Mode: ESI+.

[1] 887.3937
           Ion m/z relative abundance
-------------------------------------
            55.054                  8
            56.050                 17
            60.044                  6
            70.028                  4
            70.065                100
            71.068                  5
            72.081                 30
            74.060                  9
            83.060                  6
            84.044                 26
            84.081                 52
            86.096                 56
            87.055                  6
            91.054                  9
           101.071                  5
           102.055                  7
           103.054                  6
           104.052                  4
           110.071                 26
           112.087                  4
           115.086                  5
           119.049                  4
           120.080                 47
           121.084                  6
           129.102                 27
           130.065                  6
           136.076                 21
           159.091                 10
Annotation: Fragments with one fitting formula: 159.091 C10H11N2+, 136.076 C8H10NO+, 130.065 C9H8N+, 120.080 C8H10N+, 115.086 C5H11N2O+, 110.071 C5H8N3+, 103.054 C8H7+, 102.055 C4H8NO2+, 101.071 C4H9N2O+, 91.054 C7H7+, 87.055 C3H7N2O+, 86.096 C5H12N+, 84.081 C5H10N+, 84.044 C4H6NO+, 83.060 C4H7N2+, 74.060 C3H8NO+, 72.081 C4H10N+, 70.065 C4H8N+, 60.044 C2H6NO+, 56.050 C3H6N+, 55.054 C4H7+. Commonly read as 136.076 (tyrosine immonium), 120.080 (phenylalanine immonium), 110.071 (histidine immonium), though other structures fit. Retention 5.3 min.

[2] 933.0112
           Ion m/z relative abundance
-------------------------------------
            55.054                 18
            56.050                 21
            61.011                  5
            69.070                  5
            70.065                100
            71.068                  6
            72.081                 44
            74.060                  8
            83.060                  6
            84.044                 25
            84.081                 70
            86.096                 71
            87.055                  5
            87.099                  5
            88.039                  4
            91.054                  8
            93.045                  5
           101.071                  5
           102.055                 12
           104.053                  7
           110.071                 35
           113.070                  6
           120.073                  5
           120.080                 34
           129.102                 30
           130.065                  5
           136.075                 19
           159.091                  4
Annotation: Fragments with one fitting formula: 136.075 C8H10NO+, 130.065 C9H8N+, 120.080 C8H10N+, 113.070 C5H9N2O+, 110.071 C5H8N3+, 102.055 C4H8NO2+, 101.071 C4H9N2O+, 91.054 C7H7+, 87.055 C3H7N2O+, 86.096 C5H12N+, 84.081 C5H10N+, 84.044 C4H6NO+, 83.060 C4H7N2+, 74.060 C3H8NO+, 72.081 C4H10N+, 70.065 C4H8N+, 69.070 C5H9+, 56.050 C3H6N+, 55.054 C4H7+. Commonly read as 136.075 (tyrosine immonium), 120.080 (phenylalanine immonium), 110.071 (histidine immonium), though other structures fit. Retention 5.3 min.

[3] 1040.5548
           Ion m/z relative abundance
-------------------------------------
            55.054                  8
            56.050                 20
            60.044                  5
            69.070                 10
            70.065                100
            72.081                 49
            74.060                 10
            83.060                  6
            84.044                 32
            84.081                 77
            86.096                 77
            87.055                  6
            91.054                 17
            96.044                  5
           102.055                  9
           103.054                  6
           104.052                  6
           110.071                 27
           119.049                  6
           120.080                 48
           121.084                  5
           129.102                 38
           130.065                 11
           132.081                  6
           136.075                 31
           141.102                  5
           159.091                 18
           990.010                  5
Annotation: Likely formula C26H41NO7S ([2M+NH4]+, ion C52H86N3O14S2+). Another ion of the same compound would help confirm this. Estimated probability 0.71. Retention 5.3 min.
Peak assignments: 55.054 C4H7+ | 56.050 C3H6N+ | 60.044 C2H6NO+ | 69.070 C5H9+ | 70.065 C4H8N+ | 72.081 C4H10N+ | 74.060 C3H8NO+ | 83.060 C4H7N2+ | 84.044 C4H6NO+ | 84.081 C5H10N+ | 86.096 C5H12N+ | 87.055 C3H7N2O+ | 91.054 C7H7+ | 96.044 C5H6NO+ | 102.055 C4H8NO2+ | 103.054 C8H7+ | 104.052 C4H10NS+ | 110.071 C5H8N3+ | 119.049 C8H7O+ | 120.080 C8H10N+ | 129.102 C6H13N2O+ | 130.065 C9H8N+ | 132.081 C9H10N+ | 136.075 C8H10NO+ | 141.102 C7H13N2O+ | 159.091 C10H11N2+

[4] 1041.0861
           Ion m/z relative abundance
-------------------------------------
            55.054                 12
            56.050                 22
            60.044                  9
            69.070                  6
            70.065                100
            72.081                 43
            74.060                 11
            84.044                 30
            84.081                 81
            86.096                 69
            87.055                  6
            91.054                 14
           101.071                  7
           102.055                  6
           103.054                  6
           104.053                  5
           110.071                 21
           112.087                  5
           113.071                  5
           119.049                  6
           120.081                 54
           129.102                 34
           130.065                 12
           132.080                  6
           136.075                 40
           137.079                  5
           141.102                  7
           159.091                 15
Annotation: Fragments with one fitting formula: 159.091 C10H11N2+, 141.102 C7H13N2O+, 136.075 C8H10NO+, 132.080 C9H10N+, 130.065 C9H8N+, 129.102 C6H13N2O+, 120.081 C8H10N+, 113.071 C5H9N2O+, 110.071 C5H8N3+, 103.054 C8H7+, 102.055 C4H8NO2+, 101.071 C4H9N2O+, 91.054 C7H7+, 87.055 C3H7N2O+, 86.096 C5H12N+, 84.081 C5H10N+, 84.044 C4H6NO+, 74.060 C3H8NO+, 72.081 C4H10N+, 70.065 C4H8N+, 69.070 C5H9+, 60.044 C2H6NO+, 56.050 C3H6N+, 55.054 C4H7+. Commonly read as 136.075 (tyrosine immonium), 120.081 (phenylalanine immonium), 110.071 (histidine immonium), though other structures fit. Retention 5.3 min.

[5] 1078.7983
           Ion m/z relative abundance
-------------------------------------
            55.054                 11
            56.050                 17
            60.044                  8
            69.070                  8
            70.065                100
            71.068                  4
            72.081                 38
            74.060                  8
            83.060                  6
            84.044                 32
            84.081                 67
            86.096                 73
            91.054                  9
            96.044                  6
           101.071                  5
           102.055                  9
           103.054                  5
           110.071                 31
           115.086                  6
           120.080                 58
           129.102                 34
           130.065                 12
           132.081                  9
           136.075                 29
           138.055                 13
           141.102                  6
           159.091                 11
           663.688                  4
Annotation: Fragments with one fitting formula: 159.091 C10H11N2+, 138.055 C7H8NO2+, 132.081 C9H10N+, 130.065 C9H8N+, 129.102 C6H13N2O+, 120.080 C8H10N+, 115.086 C5H11N2O+, 110.071 C5H8N3+, 103.054 C8H7+, 102.055 C4H8NO2+, 101.071 C4H9N2O+, 91.054 C7H7+, 86.096 C5H12N+, 84.081 C5H10N+, 84.044 C4H6NO+, 83.060 C4H7N2+, 74.060 C3H8NO+, 72.081 C4H10N+, 70.065 C4H8N+, 69.070 C5H9+, 60.044 C2H6NO+, 56.050 C3H6N+, 55.054 C4H7+. Commonly read as 120.080 (phenylalanine immonium), 110.071 (histidine immonium), 86.096 (leucine or isoleucine immonium), though other structures fit. Retention 5.3 min.

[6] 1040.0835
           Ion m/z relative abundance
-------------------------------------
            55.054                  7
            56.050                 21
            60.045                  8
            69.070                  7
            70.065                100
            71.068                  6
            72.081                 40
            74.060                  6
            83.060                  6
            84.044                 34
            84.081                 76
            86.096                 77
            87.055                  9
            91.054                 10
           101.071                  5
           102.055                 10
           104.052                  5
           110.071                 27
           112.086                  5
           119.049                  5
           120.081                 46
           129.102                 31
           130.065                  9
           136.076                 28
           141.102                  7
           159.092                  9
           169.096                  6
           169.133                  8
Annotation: Fragments with one fitting formula: 169.133 C9H17N2O+, 159.092 C10H11N2+, 141.102 C7H13N2O+, 136.076 C8H10NO+, 130.065 C9H8N+, 129.102 C6H13N2O+, 120.081 C8H10N+, 102.055 C4H8NO2+, 91.054 C7H7+, 87.055 C3H7N2O+, 86.096 C5H12N+, 84.081 C5H10N+, 84.044 C4H6NO+, 83.060 C4H7N2+, 74.060 C3H8NO+, 72.081 C4H10N+, 70.065 C4H8N+, 69.070 C5H9+, 60.045 C2H6NO+, 56.050 C3H6N+, 55.054 C4H7+. Commonly read as 136.076 (tyrosine immonium), 120.081 (phenylalanine immonium), 86.096 (leucine or isoleucine immonium), though other structures fit. Retention 5.3 min.

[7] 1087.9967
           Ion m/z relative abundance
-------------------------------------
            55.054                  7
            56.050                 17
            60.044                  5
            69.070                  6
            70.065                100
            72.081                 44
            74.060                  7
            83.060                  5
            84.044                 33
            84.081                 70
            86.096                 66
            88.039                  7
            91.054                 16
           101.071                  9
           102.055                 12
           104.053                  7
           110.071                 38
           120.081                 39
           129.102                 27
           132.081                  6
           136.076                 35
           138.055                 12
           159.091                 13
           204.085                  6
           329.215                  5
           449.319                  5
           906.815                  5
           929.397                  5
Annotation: Fragments with one fitting formula: 159.091 C10H11N2+, 138.055 C7H8NO2+, 136.076 C8H10NO+, 132.081 C9H10N+, 129.102 C6H13N2O+, 120.081 C8H10N+, 102.055 C4H8NO2+, 101.071 C4H9N2O+, 91.054 C7H7+, 88.039 C3H6NO2+, 86.096 C5H12N+, 84.081 C5H10N+, 84.044 C4H6NO+, 83.060 C4H7N2+, 74.060 C3H8NO+, 72.081 C4H10N+, 70.065 C4H8N+, 69.070 C5H9+, 60.044 C2H6NO+, 56.050 C3H6N+, 55.054 C4H7+. Commonly read as 136.076 (tyrosine immonium), 120.081 (phenylalanine immonium), 91.054 (benzyl or tropylium), though other structures fit. Retention 5.3 min.

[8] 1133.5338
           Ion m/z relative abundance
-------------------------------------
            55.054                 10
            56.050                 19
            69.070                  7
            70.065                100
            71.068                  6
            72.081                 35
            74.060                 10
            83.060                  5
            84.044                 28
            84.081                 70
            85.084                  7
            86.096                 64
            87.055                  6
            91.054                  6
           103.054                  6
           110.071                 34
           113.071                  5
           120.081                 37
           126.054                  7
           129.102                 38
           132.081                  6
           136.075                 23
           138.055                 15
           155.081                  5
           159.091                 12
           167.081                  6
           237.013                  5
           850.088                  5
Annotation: Fragments with one fitting formula: 159.091 C10H11N2+, 155.081 C7H11N2O2+, 132.081 C9H10N+, 129.102 C6H13N2O+, 120.081 C8H10N+, 113.071 C5H9N2O+, 103.054 C8H7+, 91.054 C7H7+, 87.055 C3H7N2O+, 86.096 C5H12N+, 84.081 C5H10N+, 84.044 C4H6NO+, 74.060 C3H8NO+, 72.081 C4H10N+, 70.065 C4H8N+, 69.070 C5H9+, 56.050 C3H6N+, 55.054 C4H7+. Commonly read as 120.081 (phenylalanine immonium), 86.096 (leucine or isoleucine immonium), 84.081 (lysine or pipecolate immonium), though other structures fit. Retention 5.3 min.

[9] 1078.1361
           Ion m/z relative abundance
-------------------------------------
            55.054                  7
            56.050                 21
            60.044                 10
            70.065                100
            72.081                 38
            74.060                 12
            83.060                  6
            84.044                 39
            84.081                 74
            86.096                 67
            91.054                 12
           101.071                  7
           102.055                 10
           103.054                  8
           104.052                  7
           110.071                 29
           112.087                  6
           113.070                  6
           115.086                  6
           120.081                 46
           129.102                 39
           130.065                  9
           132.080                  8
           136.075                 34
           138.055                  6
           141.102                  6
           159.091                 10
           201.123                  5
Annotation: Fragments with one fitting formula: 159.091 C10H11N2+, 138.055 C7H8NO2+, 136.075 C8H10NO+, 132.080 C9H10N+, 130.065 C9H8N+, 129.102 C6H13N2O+, 120.081 C8H10N+, 115.086 C5H11N2O+, 113.070 C5H9N2O+, 103.054 C8H7+, 102.055 C4H8NO2+, 101.071 C4H9N2O+, 91.054 C7H7+, 86.096 C5H12N+, 84.081 C5H10N+, 84.044 C4H6NO+, 83.060 C4H7N2+, 74.060 C3H8NO+, 72.081 C4H10N+, 70.065 C4H8N+, 60.044 C2H6NO+, 56.050 C3H6N+, 55.054 C4H7+. Commonly read as 136.075 (tyrosine immonium), 120.081 (phenylalanine immonium), 86.096 (leucine or isoleucine immonium), though other structures fit. Retention 5.3 min.

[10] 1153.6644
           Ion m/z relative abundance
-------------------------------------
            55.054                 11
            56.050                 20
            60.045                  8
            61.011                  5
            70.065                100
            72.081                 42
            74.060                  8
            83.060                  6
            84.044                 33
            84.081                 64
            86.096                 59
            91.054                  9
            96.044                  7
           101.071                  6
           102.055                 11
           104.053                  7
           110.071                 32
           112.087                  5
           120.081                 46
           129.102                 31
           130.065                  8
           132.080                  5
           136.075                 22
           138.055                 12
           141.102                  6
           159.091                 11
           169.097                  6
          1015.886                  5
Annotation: Fragments with one fitting formula: 159.091 C10H11N2+, 141.102 C7H13N2O+, 138.055 C7H8NO2+, 130.065 C9H8N+, 129.102 C6H13N2O+, 120.081 C8H10N+, 110.071 C5H8N3+, 102.055 C4H8NO2+, 101.071 C4H9N2O+, 96.044 C5H6NO+, 91.054 C7H7+, 86.096 C5H12N+, 84.081 C5H10N+, 84.044 C4H6NO+, 83.060 C4H7N2+, 74.060 C3H8NO+, 72.081 C4H10N+, 70.065 C4H8N+, 60.045 C2H6NO+, 56.050 C3H6N+, 55.054 C4H7+. Commonly read as 120.081 (phenylalanine immonium), 110.071 (histidine immonium), 86.096 (leucine or isoleucine immonium), though other structures fit. Retention 5.3 min.

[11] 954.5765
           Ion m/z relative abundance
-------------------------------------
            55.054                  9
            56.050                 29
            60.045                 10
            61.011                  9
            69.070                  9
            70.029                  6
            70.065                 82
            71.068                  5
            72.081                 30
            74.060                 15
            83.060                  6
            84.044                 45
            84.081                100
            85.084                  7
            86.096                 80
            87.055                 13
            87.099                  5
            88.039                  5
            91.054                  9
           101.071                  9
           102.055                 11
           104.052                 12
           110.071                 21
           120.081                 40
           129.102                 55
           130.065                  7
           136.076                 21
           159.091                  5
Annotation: Fragments with one fitting formula: 159.091 C10H11N2+, 136.076 C8H10NO+, 130.065 C9H8N+, 129.102 C6H13N2O+, 120.081 C8H10N+, 110.071 C5H8N3+, 102.055 C4H8NO2+, 101.071 C4H9N2O+, 91.054 C7H7+, 88.039 C3H6NO2+, 87.055 C3H7N2O+, 86.096 C5H12N+, 84.081 C5H10N+, 84.044 C4H6NO+, 83.060 C4H7N2+, 74.060 C3H8NO+, 72.081 C4H10N+, 70.065 C4H8N+, 70.029 C3H4NO+, 69.070 C5H9+, 60.045 C2H6NO+, 56.050 C3H6N+, 55.054 C4H7+. Commonly read as 136.076 (tyrosine immonium), 120.081 (phenylalanine immonium), 110.071 (histidine immonium), though other structures fit. Retention 5.3 min.

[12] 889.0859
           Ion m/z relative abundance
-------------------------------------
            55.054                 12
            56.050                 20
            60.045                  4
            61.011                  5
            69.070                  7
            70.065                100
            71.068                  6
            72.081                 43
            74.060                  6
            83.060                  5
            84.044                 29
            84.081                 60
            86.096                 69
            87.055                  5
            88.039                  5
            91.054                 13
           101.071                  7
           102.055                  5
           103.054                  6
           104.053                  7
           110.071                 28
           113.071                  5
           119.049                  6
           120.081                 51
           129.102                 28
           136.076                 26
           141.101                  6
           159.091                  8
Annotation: Fragments with one fitting formula: 159.091 C10H11N2+, 136.076 C8H10NO+, 129.102 C6H13N2O+, 120.081 C8H10N+, 110.071 C5H8N3+, 103.054 C8H7+, 102.055 C4H8NO2+, 101.071 C4H9N2O+, 91.054 C7H7+, 86.096 C5H12N+, 84.081 C5H10N+, 84.044 C4H6NO+, 83.060 C4H7N2+, 74.060 C3H8NO+, 72.081 C4H10N+, 70.065 C4H8N+, 69.070 C5H9+, 56.050 C3H6N+, 55.054 C4H7+. Commonly read as 136.076 (tyrosine immonium), 120.081 (phenylalanine immonium), 110.071 (histidine immonium), though other structures fit. Retention 5.3 min.

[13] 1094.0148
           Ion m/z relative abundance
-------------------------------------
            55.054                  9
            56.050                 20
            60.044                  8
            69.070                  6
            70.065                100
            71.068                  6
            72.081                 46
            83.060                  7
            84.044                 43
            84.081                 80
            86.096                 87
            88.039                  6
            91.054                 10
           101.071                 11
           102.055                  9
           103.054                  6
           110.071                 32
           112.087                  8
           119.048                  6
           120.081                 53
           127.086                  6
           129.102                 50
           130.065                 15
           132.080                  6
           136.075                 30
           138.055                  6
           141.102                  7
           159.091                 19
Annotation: Fragments with one fitting formula: 159.091 C10H11N2+, 141.102 C7H13N2O+, 138.055 C7H8NO2+, 132.080 C9H10N+, 130.065 C9H8N+, 127.086 C6H11N2O+, 120.081 C8H10N+, 112.087 C5H10N3+, 103.054 C8H7+, 102.055 C4H8NO2+, 101.071 C4H9N2O+, 91.054 C7H7+, 88.039 C3H6NO2+, 86.096 C5H12N+, 84.081 C5H10N+, 84.044 C4H6NO+, 83.060 C4H7N2+, 72.081 C4H10N+, 70.065 C4H8N+, 69.070 C5H9+, 60.044 C2H6NO+, 56.050 C3H6N+, 55.054 C4H7+. Commonly read as 159.091 (tryptophan immonium), 120.081 (phenylalanine immonium), 86.096 (leucine or isoleucine immonium), though other structures fit. Retention 5.3 min.

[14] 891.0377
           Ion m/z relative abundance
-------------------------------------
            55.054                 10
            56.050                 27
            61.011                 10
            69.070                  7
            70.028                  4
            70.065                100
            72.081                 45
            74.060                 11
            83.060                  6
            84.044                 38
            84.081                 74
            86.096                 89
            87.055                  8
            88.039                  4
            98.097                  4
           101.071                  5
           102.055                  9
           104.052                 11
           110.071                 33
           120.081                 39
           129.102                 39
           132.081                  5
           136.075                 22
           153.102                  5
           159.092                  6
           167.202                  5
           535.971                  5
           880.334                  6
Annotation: Fragments with one fitting formula: 159.092 C10H11N2+, 136.075 C8H10NO+, 120.081 C8H10N+, 110.071 C5H8N3+, 102.055 C4H8NO2+, 101.071 C4H9N2O+, 87.055 C3H7N2O+, 86.096 C5H12N+, 84.081 C5H10N+, 84.044 C4H6NO+, 83.060 C4H7N2+, 74.060 C3H8NO+, 72.081 C4H10N+, 70.065 C4H8N+, 69.070 C5H9+, 56.050 C3H6N+, 55.054 C4H7+. Commonly read as 136.075 (tyrosine immonium), 120.081 (phenylalanine immonium), 110.071 (histidine immonium), though other structures fit. Retention 5.3 min.

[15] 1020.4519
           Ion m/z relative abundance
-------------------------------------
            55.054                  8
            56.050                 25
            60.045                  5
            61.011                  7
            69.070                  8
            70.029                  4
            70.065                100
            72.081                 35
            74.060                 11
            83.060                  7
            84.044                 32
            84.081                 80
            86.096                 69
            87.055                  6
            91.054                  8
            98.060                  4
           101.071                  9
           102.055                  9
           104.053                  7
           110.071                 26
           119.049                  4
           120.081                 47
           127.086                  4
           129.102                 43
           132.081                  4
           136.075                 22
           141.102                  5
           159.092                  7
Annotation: Fragments with one fitting formula: 159.092 C10H11N2+, 136.075 C8H10NO+, 129.102 C6H13N2O+, 120.081 C8H10N+, 110.071 C5H8N3+, 102.055 C4H8NO2+, 101.071 C4H9N2O+, 91.054 C7H7+, 87.055 C3H7N2O+, 86.096 C5H12N+, 84.081 C5H10N+, 84.044 C4H6NO+, 83.060 C4H7N2+, 74.060 C3H8NO+, 72.081 C4H10N+, 70.065 C4H8N+, 69.070 C5H9+, 60.045 C2H6NO+, 56.050 C3H6N+, 55.054 C4H7+. Commonly read as 136.075 (tyrosine immonium), 120.081 (phenylalanine immonium), 110.071 (histidine immonium), though other structures fit. Retention 5.3 min.

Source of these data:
Source: Mus musculus
Mass spectrometer: Q Exactive
Study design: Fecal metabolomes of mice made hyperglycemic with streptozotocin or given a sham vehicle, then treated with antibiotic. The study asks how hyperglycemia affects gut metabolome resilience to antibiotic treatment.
Strain: C57BL/6J
Material: feces
Method: Q Exactive
Dataset: Hyperglycemic Gut Antibiotic Resilience
